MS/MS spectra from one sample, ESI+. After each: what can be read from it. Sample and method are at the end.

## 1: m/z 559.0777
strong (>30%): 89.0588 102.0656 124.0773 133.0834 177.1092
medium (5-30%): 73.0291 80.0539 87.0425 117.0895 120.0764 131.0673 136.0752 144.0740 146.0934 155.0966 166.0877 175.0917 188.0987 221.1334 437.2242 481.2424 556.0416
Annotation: Low-mass fragments fit 102.0656 C3H8N3O+, 73.0291 C3H5O2+. Eluted at 4.8 min.

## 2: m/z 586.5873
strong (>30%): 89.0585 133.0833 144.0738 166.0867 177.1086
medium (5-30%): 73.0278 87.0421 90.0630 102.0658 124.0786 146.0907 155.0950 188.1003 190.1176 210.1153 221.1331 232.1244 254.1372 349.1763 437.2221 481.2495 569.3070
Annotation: Low-mass fragments fit 102.0658 C3H8N3O+, 73.0278 C3H5O2+. Eluted at 4.8 min.

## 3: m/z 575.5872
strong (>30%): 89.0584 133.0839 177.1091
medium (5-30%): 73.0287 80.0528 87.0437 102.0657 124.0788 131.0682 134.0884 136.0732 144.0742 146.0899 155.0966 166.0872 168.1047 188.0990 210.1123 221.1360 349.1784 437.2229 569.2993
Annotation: Low-mass fragments fit 102.0657 C3H8N3O+, 87.0437 C4H7O2+, 73.0287 C3H5O2+. Eluted at 4.9 min.

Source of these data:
Organism or sample type: Homo sapiens
Instrument: maXis
Preparation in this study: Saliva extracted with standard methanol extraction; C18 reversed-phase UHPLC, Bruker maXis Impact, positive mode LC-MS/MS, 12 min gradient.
Sample metadata: extract: methanol; material: saliva; treatment: before tooth brushing; time: time point 1
Data set: SEED - Saliva Metabolomics
Tags: SEED, Saliva
